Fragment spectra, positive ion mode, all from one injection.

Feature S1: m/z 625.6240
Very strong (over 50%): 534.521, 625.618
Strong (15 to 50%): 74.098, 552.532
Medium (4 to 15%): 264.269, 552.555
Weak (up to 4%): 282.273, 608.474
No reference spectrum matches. Tentative formulas, best first: C39H81N2O3+ (36% of fragment height). Eluted at 7.2 min.

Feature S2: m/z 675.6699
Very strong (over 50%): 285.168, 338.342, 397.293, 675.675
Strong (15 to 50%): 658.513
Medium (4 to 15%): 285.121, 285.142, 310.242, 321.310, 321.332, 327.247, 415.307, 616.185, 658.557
The ion is C44H87N2O2+. This scan alone may not settle the call. Eluted at 4.6 min.

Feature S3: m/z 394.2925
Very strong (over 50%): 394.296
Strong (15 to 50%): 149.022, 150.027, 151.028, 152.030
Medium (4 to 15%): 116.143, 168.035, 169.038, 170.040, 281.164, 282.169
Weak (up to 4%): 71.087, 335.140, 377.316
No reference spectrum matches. No confident formula. Low-mass fragments fit 116.143 C7H18N+, 71.087 C5H11+. Eluted at 3.5 min.

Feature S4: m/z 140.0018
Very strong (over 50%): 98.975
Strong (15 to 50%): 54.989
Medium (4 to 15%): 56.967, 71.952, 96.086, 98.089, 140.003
Likely inorganic or metal-containing ion. Eluted at 2.4 min.

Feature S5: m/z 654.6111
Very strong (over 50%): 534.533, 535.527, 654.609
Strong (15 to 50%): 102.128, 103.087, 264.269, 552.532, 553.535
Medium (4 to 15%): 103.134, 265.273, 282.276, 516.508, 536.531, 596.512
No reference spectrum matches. No confident formula. Low-mass fragments fit 103.087 C4H11N2O+, 102.128 C6H16N+. Eluted at 7.2 min.

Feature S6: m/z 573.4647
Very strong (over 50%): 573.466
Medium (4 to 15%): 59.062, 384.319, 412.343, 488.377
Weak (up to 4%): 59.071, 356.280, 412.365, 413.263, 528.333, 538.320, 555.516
The ion is C35H66KO3+. This ion alone may not settle the call. Eluted at 7.3 min.

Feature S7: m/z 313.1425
Very strong (over 50%): 91.055 [C7H7+], 149.023 [C8H5O3+], 313.144 [C19H21O4+ precursor]
Strong (15 to 50%): 205.086 [C12H13O3+]
[M+H]+ of C19H20O4; probably Benzyl butyl phthalate, CCCCOC(=O)c1ccccc1C(=O)OCc1ccccc1 or a near isomer. Likely class: Benzene and substituted derivatives. Eluted at 7.1 min.
Candidates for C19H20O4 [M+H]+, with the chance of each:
  Benzyl butyl phthalate, CCCCOC(=O)c1ccccc1C(=O)OCc1ccccc1: 0.45
  none of these: 0.55

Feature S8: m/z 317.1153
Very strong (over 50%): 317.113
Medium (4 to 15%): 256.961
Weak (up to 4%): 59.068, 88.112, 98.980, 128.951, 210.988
Tentative composition C16H22KO4+. This ion alone may not settle the call. Eluted at 6.9 min.

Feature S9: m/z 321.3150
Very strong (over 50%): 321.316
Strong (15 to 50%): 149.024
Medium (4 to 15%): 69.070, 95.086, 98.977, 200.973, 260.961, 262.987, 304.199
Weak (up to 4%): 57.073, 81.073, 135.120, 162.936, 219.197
Tentative composition C22H41O+. This ion alone may not settle the call. Eluted at 4.6 min.

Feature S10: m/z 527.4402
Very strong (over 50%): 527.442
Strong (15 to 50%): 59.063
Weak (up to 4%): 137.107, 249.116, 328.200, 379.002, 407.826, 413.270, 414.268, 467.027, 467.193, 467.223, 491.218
The ion is C30H59N2O5+. This ion alone may not settle the call. Eluted at 5.8 min.

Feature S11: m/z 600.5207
Very strong (over 50%): 295.227 [C18H31O3+], 309.241 [C19H33O3+], 583.490 [C35H67O6+ loss of NH3]
Strong (15 to 50%): 277.213 [C18H29O2+], 277.224, 327.253 [C19H35O4+], 600.517 [C35H70NO6+ precursor]
Medium (4 to 15%): 147.122, 185.114, 217.149, 259.211, 413.265, 565.478 [C35H65O5+ loss of H2O + NH3], 565.506
C35H70NO6+; most likely C35H66O6 as [M+NH4]+. No structure assigned. Eluted at 6.2 min.

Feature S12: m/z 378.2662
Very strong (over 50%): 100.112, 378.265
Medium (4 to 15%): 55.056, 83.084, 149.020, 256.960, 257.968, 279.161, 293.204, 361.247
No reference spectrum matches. No confident formula. Low-mass fragments fit 100.112 C6H14N+, 83.084 C6H11+. Eluted at 6.9 min.

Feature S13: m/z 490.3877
Very strong (over 50%): 490.388 [C30H52NO4+ precursor]
Strong (15 to 50%): 100.113 [C6H14N+]
Weak (up to 4%): 83.087 [C6H11+], 317.108, 391.285 [C24H39O4+ loss of C6H13N]
C30H52NO4+; most likely C30H51NO4 as [M+H]+. No structure assigned. Eluted at 5.3 min.

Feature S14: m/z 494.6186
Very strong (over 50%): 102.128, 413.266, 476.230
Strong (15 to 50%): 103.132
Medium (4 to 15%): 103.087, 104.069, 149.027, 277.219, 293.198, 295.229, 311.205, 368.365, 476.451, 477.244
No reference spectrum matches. No confident formula. Low-mass fragments fit 104.069 C4H10NO2+, 103.087 C4H11N2O+, 102.128 C6H16N+. Eluted at 5.5 min.

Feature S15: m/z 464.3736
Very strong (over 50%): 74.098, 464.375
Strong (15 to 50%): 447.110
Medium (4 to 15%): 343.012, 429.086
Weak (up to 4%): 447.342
Tentative composition C28H50NO4+. This scan alone may not settle the call. Eluted at 6.6 min.

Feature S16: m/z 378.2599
Very strong (over 50%): 100.113 [C6H14N+]
Strong (15 to 50%): 257.969
Medium (4 to 15%): 83.087, 88.114, 149.023 [C8H5O3+], 218.058, 255.980, 256.963, 256.975, 262.044, 279.091, 318.032, 343.216, 361.333
C22H36NO4+; most likely C22H35NO4 as [M+H]+. No structure assigned. Likely class: Benzene and substituted derivatives. This scan alone may not settle the call. Eluted at 4.3 min.

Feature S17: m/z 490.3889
Very strong (over 50%): 490.385 [C30H52NO4+ precursor]
Strong (15 to 50%): 100.112 [C6H14N+]
Medium (4 to 15%): 83.088, 455.333
Weak (up to 4%): 204.977, 318.111
C30H52NO4+; most likely C30H51NO4 as [M+H]+. No structure assigned. Likely class: Steroids and steroid derivatives. Eluted at 7.0 min.

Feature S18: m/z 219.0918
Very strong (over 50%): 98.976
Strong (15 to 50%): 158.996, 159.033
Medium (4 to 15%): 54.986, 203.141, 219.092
Likely metal adduct ion. Eluted at 5.0 min.

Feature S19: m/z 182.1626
Very strong (over 50%): 182.165 [C10H20N3+ precursor]
Strong (15 to 50%): 84.082 [C5H10N+ loss of C5H10N2], 123.091 [C7H11N2+ loss of C3H9N]
Medium (4 to 15%): 98.977, 99.092 [C5H11N2+ loss of C5H9N], 99.980, 101.109 [C5H13N2+ loss of C5H7N], 164.117, 165.111, 165.137
Weak (up to 4%): 82.065 [C5H8N+], 124.111 [C8H14N+ loss of C2H6N2], 139.123 [C8H15N2+ loss of C2H5N], 166.984
C10H20N3+; most likely C10H19N3 as [M+H]+. No structure assigned. Eluted at 5.1 min.

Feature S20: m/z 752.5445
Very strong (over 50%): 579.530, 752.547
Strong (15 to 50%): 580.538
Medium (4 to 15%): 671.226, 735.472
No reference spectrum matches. Tentative formulas, best first: C39H79NO10P+ (75% of fragment height); C46H74NO7+ (70% of fragment height). Eluted at 6.6 min.

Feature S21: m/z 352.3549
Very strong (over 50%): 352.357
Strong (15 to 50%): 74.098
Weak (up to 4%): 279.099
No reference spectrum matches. Tentative formulas, best first: C23H46NO+ (52% of fragment height). The first would be C23H45NO as [M+H]+. Low-mass fragments fit 74.098 C4H12N+. Eluted at 6.8 min.

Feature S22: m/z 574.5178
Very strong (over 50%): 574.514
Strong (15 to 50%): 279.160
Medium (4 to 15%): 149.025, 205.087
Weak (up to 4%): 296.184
Tentative composition C34H70NO5+. The selected precursor is its M+2 isotope peak. Eluted at 7.6 min.

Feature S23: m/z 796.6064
Very strong (over 50%): 607.565 [C39H75O4+]
Medium (4 to 15%): 779.578 [C42H84O10P+ loss of NH3], 796.601 [C42H87NO10P+ precursor]
C42H87NO10P+; most likely C42H83O10P as [M+NH4]+. No structure assigned. Likely class: Glycerophospholipids. Eluted at 6.9 min.

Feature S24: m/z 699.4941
Very strong (over 50%): 699.494 [C37H73NaO8P+ precursor]
Strong (15 to 50%): 601.517 [C37H70NaO4+ loss of H3PO4]
Medium (4 to 15%): 579.534 [C35H72NaO4+]
C37H73NaO8P+; most likely C37H73O8P as [M+Na]+. No structure assigned. Likely class: Glycerophospholipids. This scan alone may not settle the call. Eluted at 6.7 min.

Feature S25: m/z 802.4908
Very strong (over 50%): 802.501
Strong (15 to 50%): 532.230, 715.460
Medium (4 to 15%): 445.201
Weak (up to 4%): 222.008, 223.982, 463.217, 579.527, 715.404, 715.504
Tentative composition C40H78KNO10P+. This ion alone may not settle the call. Eluted at 6.5 min.

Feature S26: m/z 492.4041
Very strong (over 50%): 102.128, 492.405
Tentative composition C30H54NO4+. Eluted at 6.5 min.

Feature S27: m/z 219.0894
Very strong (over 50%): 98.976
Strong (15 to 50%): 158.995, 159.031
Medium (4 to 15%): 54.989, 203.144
Likely metal adduct ion. Eluted at 2.5 min.

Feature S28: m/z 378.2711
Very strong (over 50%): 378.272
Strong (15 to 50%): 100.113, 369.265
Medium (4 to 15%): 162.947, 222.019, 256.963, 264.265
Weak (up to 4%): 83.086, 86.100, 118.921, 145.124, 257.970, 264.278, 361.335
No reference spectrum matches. No confident formula. Low-mass fragments fit 100.113 C6H14N+, 83.086 C6H11+. Eluted at 6.3 min.

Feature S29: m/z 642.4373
Very strong (over 50%): 625.408 [C38H57O7+ loss of NH3], 642.433 [C38H60NO7+ precursor]
Medium (4 to 15%): 105.070 [C8H9+], 385.294 [C22H41O5+], 505.350 [C30H49O6+]
Tentative composition C38H60NO7+. Eluted at 5.0 min.
Candidates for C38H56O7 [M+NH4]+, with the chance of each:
  CCCCCCCCCCCCCCCC(=O)OCC(O)C1OC(c2ccc(C)cc2)OC2COC(c3ccc(C)cc3)OC21 (in silico): 0.10
  none of these: 0.90

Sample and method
This injection: method: positive mode QTOF; run type: standard; material: lipid standards
Dataset: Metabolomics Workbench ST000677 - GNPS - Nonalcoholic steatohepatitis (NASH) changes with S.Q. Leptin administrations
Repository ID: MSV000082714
